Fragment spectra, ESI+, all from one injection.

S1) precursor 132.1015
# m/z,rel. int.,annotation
132.1018,0.029,precursor
122.0191,0.074,
115.9640,0.021,
99.0032,0.033,
98.0072,0.027,
97.0283,0.097,
97.0094,0.050,
89.0019,0.040,
88.0231,0.390,
88.0043,0.087,
87.0997,0.035,
86.0965,1.000,C5H12N+ loss of CH2O2
79.0180,0.086,
77.0129,0.025,
69.0702,0.057,C5H9+ loss of CH5NO2
60.0448,0.069,C2H6NO+ loss of C4H8O
56.9652,0.103,
Call: [M+H]+ of C6H13NO2; a weak lead is Leucine, CC(C)CC(N)C(=O)O or something close to it. Eluted at 5.1 min.
Candidates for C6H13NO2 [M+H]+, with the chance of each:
  Leucine, CC(C)CC(N)C(=O)O 0.50
  Isoleucine, CCC(C)C(N)C(=O)O 0.08
  Norleucine, CCCCC(N)C(=O)O 0.03
  none of these 0.39

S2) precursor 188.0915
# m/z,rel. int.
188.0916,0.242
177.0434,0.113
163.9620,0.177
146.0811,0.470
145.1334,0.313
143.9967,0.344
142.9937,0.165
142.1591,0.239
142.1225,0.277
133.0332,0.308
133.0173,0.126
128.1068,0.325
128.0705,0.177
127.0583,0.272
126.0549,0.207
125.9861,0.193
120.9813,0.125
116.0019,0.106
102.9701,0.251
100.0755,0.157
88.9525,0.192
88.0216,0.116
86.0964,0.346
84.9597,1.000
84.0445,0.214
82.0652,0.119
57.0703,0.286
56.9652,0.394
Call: Ion formula probably C8H14NO4+. Much of the strong signal is not assigned to this ion. Eluted at 5.1 min.

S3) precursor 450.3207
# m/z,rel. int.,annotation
415.3031,0.155,
414.3000,1.000,C26H40NO3+ loss of 2 H2O
352.2176,0.530,
351.2140,0.612,
339.2681,0.402,C24H35O+
321.2569,0.257,C24H33+
278.0981,0.078,
277.0953,0.229,
269.2082,0.099,
229.1584,0.094,C16H21O+
215.1793,0.165,C16H23+
211.1481,0.116,C16H19+
201.1635,0.092,C15H21+
175.1480,0.141,C13H19+
161.1324,0.136,C12H17+
158.0811,0.126,C7H12NO3+
149.1325,0.097,C11H17+
147.1165,0.106,C11H15+
135.1165,0.133,C10H15+
133.1010,0.101,
121.1010,0.104,C9H13+
119.0854,0.078,C9H11+
109.1010,0.106,C8H13+
107.0854,0.106,C8H11+
95.0854,0.096,C7H11+
83.0492,0.095,C5H7O+
81.0699,0.086,C6H9+
76.0395,0.316,C2H6NO2+
Call: [M+H]+ of C26H43NO5; best candidate, uncertain: glycodeoxycholic acid, CC(CCC(=O)NCC(=O)O)C1CCC2C3CCC4CC(O)CCC4(C)C3CC(O)C12C. Likely class: Steroids and steroid derivatives. Eluted at 5.1 min.
Candidates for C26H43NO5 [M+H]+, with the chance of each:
  glycodeoxycholic acid, CC(CCC(=O)NCC(=O)O)C1CCC2C3CCC4CC(O)CCC4(C)C3CC(O)C12C 0.63
  Glycoursodeoxycholic acid, CC(CCC(=O)NCC(=O)O)C1CCC2C3C(O)CC4CC(O)CCC4(C)C3CCC12C 0.04
  none of these 0.33

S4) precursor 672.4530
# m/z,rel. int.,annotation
242.1828,0.053,
241.1796,1.000,C14H25O3+
177.1119,0.035,
133.0859,0.127,
129.0911,0.046,C7H13O2+
95.0854,0.039,
89.0597,0.219,C4H9O2+
87.0441,0.030,
85.0648,0.022,
71.0494,0.042,C4H7O+
Call: Likely formula C32H62O13 ([M+NH4]+, ion C32H66NO13+). Eluted at 5.1 min.

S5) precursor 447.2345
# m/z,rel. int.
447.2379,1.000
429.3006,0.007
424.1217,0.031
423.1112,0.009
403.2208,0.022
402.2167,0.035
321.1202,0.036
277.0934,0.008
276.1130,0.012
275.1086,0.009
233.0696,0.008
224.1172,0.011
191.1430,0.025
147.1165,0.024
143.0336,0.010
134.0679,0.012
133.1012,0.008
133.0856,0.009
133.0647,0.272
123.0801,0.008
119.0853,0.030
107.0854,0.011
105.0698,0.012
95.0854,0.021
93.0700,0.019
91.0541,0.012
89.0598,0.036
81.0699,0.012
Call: Small ions: 147.1165 C11H15+, 119.0853 C9H11+, 95.0854 C7H11+, 93.0700 C7H9+, 89.0598 C4H9O2+. No confident formula. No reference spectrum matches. Eluted at 5.1 min.

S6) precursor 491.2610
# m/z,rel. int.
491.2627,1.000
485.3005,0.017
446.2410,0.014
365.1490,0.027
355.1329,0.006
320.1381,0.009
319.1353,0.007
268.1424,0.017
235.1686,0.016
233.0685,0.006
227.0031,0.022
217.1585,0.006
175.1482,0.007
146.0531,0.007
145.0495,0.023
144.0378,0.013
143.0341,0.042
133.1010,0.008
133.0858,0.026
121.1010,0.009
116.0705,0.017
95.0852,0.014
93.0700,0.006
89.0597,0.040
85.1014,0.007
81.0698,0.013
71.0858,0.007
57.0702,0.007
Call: Neutral losses: CH3NO to 446.2410. Small ions: 121.1010 C9H13+, 116.0705 C5H10NO2+, 95.0852 C7H11+, 93.0700 C7H9+, 89.0597 C4H9O2+, 85.1014 C6H13+, 81.0698 C6H9+, 71.0858 C5H11+, 57.0702 C4H9+. No confident formula. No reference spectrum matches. Eluted at 5.2 min.

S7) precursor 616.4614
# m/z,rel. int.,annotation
447.3481,0.030,
233.1747,0.042,C12H25O4+
175.1329,0.118,C9H19O3+
117.0909,0.355,C6H13O2+
115.0753,0.051,C6H11O2+
59.0496,1.000,C3H7O+
57.0339,0.062,C3H5O+
Call: Likely PPG (10), CC(O)COC(C)COC(C)COC(C)COC(C)COC(C)COC(C)COC(C)COC(C)COC(C)CO (C30H62O11, [M+NH4]+). Likely class: Organooxygen compounds. Eluted at 5.2 min.
Candidates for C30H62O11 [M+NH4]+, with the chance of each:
  PPG (10), CC(O)COC(C)COC(C)COC(C)COC(C)COC(C)COC(C)COC(C)COC(C)COC(C)CO 0.81
  CC(O)COC(C)COC(C)COC(C)COC(C)COCC(C)OCC(C)OCC(C)OCC(C)OCC(C)O 0.06
  none of these 0.13

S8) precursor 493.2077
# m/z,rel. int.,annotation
465.2527,0.030,
447.2471,0.023,
413.2505,0.048,C20H38NaO7+ loss of SO3
396.2445,0.079,
395.2403,1.000,C20H36NaO6+ loss of H2O4S
367.2452,0.078,C19H36NaO5+
314.2367,0.026,
313.2340,0.390,C16H34NaO4+
171.1379,0.167,C10H19O2+
89.0595,0.020,
Call: Likely formula C20H38O10S ([M+Na]+, ion C20H38NaO10S+). Eluted at 5.2 min.

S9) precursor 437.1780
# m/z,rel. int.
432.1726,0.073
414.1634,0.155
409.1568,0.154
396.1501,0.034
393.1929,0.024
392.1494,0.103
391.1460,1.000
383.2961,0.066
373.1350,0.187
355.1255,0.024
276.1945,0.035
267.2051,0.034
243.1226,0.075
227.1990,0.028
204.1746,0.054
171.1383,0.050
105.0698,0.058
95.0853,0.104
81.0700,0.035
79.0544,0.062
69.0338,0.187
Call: Small ions: 171.1383 C10H19O2+, 105.0698 C8H9+, 95.0853 C7H11+, 79.0544 C6H7+, 69.0338 C4H5O+. No confident formula. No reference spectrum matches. Eluted at 5.2 min.

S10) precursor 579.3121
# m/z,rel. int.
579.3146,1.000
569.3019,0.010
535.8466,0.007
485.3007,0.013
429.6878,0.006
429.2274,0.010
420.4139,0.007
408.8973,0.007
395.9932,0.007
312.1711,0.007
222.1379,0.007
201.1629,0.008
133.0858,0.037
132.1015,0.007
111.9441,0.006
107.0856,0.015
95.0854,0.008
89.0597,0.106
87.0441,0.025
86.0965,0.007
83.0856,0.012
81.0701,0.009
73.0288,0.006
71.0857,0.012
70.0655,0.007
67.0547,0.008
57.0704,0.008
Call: Small ions: 107.0856 C8H11+, 95.0854 C7H11+, 89.0597 C4H9O2+, 87.0441 C4H7O2+, 86.0965 C5H12N+, 83.0856 C6H11+, 81.0701 C6H9+, 73.0288 C3H5O2+, 71.0857 C5H11+, 70.0655 C4H8N+, 67.0547 C5H7+, 57.0704 C4H9+. No confident formula. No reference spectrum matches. Eluted at 5.2 min.

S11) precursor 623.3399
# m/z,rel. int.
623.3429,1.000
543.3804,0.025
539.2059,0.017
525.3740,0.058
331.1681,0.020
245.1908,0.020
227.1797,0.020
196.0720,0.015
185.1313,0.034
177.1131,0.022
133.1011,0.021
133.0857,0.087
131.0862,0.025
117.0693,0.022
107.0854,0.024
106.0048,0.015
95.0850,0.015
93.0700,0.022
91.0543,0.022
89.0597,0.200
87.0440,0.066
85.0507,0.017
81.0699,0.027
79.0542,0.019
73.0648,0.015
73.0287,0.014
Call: Small ions: 131.0862 C10H11+, 117.0693 C9H9+, 107.0854 C8H11+, 95.0850 C7H11+, 93.0700 C7H9+, 91.0543 C7H7+, 89.0597 C4H9O2+, 87.0440 C4H7O2+, 81.0699 C6H9+, 79.0542 C6H7+, 73.0287 C3H5O2+. No confident formula. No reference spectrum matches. Eluted at 5.2 min.

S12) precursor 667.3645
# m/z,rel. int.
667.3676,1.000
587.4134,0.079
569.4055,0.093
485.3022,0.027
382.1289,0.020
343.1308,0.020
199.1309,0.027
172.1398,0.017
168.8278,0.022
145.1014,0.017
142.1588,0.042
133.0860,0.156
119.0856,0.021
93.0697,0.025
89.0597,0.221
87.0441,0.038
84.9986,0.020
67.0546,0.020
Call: Small ions: 145.1014 C11H13+, 142.1588 C9H20N+, 119.0856 C9H11+, 93.0697 C7H9+, 89.0597 C4H9O2+, 87.0441 C4H7O2+, 67.0546 C5H7+. No confident formula. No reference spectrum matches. Eluted at 5.2 min.

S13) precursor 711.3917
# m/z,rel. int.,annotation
711.3947,1.000,precursor
631.4377,0.243,
613.4310,0.303,
391.1457,0.070,
368.0638,0.041,
142.1588,0.054,
133.1019,0.040,
133.0860,0.172,
131.0702,0.042,C6H11O3+
119.8902,0.034,
105.0697,0.045,C8H9+
95.0857,0.036,C7H11+
93.0701,0.055,C7H9+
91.0543,0.046,C7H7+
89.0596,0.387,C4H9O2+
87.0442,0.085,C4H7O2+
79.0085,0.030,
73.0284,0.044,C3H5O2+
71.0496,0.031,C4H7O+
69.0707,0.031,C5H9+
67.0546,0.056,C5H7+
57.0704,0.027,C4H9+
Call: Ion formula probably C32H64KO14+. This ion alone may not settle the call. Eluted at 5.3 min.

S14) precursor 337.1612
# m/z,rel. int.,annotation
337.1619,1.000,precursor
311.0367,0.038,
308.9076,0.012,
303.0313,0.026,
302.0324,0.077,
293.0268,0.011,
290.8960,0.012,
278.1446,0.054,
277.1406,0.501,C14H22NaO4+ loss of C2H4O2
250.9390,0.019,
248.9404,0.029,
232.9278,0.012,
217.1201,0.074,C12H18NaO2+
171.1379,0.071,C10H19O2+
153.1273,0.037,C10H17O+
136.1200,0.011,
135.1167,0.227,C10H15+
120.9805,0.026,
107.0854,0.127,C8H11+
102.9703,0.052,
93.0698,0.167,C7H9+
91.0543,0.011,
84.9598,0.224,
79.0544,0.028,C6H7+
57.0703,0.011,
Call: Likely formula C16H26O6 ([M+Na]+, ion C16H26NaO6+). Eluted at 5.3 min.
Candidates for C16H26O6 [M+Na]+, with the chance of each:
  CC(=O)OCC(C)C1CC(OC(C)=O)C(C)C1COC(C)=O 0.24
  CC(=O)OCC1(C)CCCC(OC(C)=O)C1(C)COC(C)=O 0.11
  CC(=O)OC1CC(C)(C(C)C)CC(OC(C)=O)C1OC(C)=O 0.08
  CC(=O)OCC(OC(C)=O)C(C)(C)C(C=C(C)C)OC(C)=O 0.08
  none of these 0.49

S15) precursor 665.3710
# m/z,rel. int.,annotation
665.3719,1.000,precursor
607.3643,0.052,C28H56NaO12+ loss of C2H2O2
495.2415,0.027,
407.1902,0.021,
363.1626,0.025,
349.1844,0.024,
319.1354,0.029,C12H24NaO8+
305.1569,0.027,C12H26NaO7+
275.1096,0.046,C10H20NaO7+
259.1692,0.022,C17H23O2+
231.0837,0.019,C8H16NaO6+
229.2167,0.022,C14H29O2+
225.0065,0.165,
206.9956,0.046,
179.0013,0.024,
177.1125,0.035,C8H17O4+
171.1377,0.018,C10H19O2+
145.0496,0.129,C6H9O4+
143.0339,0.162,C6H7O4+
133.0858,0.092,
117.0913,0.021,C6H13O2+
99.0440,0.042,C5H7O2+
89.0597,0.253,C4H9O2+
87.0440,0.036,C4H7O2+
85.1013,0.086,C6H13+
73.0650,0.023,C4H9O+
71.0858,0.075,C5H11+
57.0703,0.075,C4H9+
Call: Likely formula C30H58O14 ([M+Na]+, ion C30H58NaO14+). Eluted at 5.3 min.
Candidates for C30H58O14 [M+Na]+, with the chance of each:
  CCCCCCCC(=O)OCCOCCOCCOCCOCCOCCOCCOCCOCCOCCOCC(=O)O 0.38
  CCCCC(CC)C(=O)OCCOCCOCCOCCOCCOCCOCCOCCOCCOCCOCC(=O)O 0.13
  none of these 0.49

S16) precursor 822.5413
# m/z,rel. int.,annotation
215.1644,0.021,
177.1120,0.027,
172.1412,0.044,
171.1379,1.000,C10H19O2+ (*CCOC(=O)CCCCCCC)
133.0858,0.120,
89.0597,0.218,C4H9O2+ (*CCOCCO)
87.0440,0.035,
57.0703,0.041,C4H9+ (*CCCC)
Call: Likely CCCCCCCC(=O)OCCOCCOCCOCCOCCOCCOCCOCCOCCOCCOCCOCCOCCOCCOCCO (C38H76O17, [M+NH4]+). Likely class: Fatty Acyls. Eluted at 5.3 min.
Candidates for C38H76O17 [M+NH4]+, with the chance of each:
  CCCCCCCC(=O)OCCOCCOCCOCCOCCOCCOCCOCCOCCOCCOCCOCCOCCOCCOCCO 0.73
  CCCCC(CC)C(=O)OCCOCCOCCOCCOCCOCCOCCOCCOCCOCCOCCOCCOCCOCCOCCO 0.04
  none of these 0.23

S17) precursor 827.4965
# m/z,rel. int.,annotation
827.4979,1.000,precursor
767.8913,0.022,
762.2173,0.026,
494.6847,0.023,
186.0250,0.021,
172.1411,0.051,
171.1380,0.087,C10H19O2+
133.0854,0.103,
131.0856,0.021,C10H11+
123.0800,0.020,C8H11O+
89.0597,0.196,C4H9O2+
87.0439,0.049,C4H7O2+
73.0283,0.023,C3H5O2+
Call: [M+Na]+ of C38H76O17; best candidate, uncertain: CCCCCCCC(=O)OCCOCCOCCOCCOCCOCCOCCOCCOCCOCCOCCOCCOCCOCCOCCO. This ion alone may not settle the call. Eluted at 5.3 min.

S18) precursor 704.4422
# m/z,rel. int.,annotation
172.1412,0.049,
171.1379,1.000,C10H19O2+
133.0858,0.071,
103.0389,0.131,C4H7O3+
89.0597,0.111,C4H9O2+
87.0441,0.045,C4H7O2+
57.0703,0.033,
Call: [M+NH4]+ of C32H62O15; best candidate, uncertain: CCCCCCCC(=O)OCCOCCOCCOCCOCCOCCOCCOCCOCCOCCOCCOCC(=O)O. Likely class: Carboxylic acids and derivatives. Eluted at 5.3 min.
Candidates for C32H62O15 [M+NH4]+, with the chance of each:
  CCCCCCCC(=O)OCCOCCOCCOCCOCCOCCOCCOCCOCCOCCOCCOCC(=O)O 0.54
  CCCCCCCC(=O)OCCOC(=O)COCCOCCOCCOCCOCCOCCOCCOCCOCCOCCO (in silico) 0.03
  none of these 0.43

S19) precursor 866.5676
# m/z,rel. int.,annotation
215.1639,0.021,
177.1118,0.028,
172.1414,0.036,
171.1379,1.000,C10H19O2+ (*CCOC(=O)CCCCCCC)
133.0859,0.116,
89.0597,0.223,C4H9O2+ (*CCOCCO)
87.0441,0.043,C4H7O2+
57.0703,0.039,
Call: Likely CCCCCCCC(=O)OCCOCCOCCOCCOCCOCCOCCOCCOCCOCCOCCOCCOCCOCCOCCOCCO (C40H80O18, [M+NH4]+). Eluted at 5.3 min.
Candidates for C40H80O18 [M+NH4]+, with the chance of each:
  CCCCCCCC(=O)OCCOCCOCCOCCOCCOCCOCCOCCOCCOCCOCCOCCOCCOCCOCCOCCO 0.73
  none of these 0.27

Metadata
Organism or sample type: Homo sapiens
Acquired on: Q Exactive
Study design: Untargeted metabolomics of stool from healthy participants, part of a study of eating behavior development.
Run details: method: C18 RP-UHPLC, Q Exactive, positive mode; extract: ethanol-water (9:1); material: stool; clinical group: healthy
Dataset: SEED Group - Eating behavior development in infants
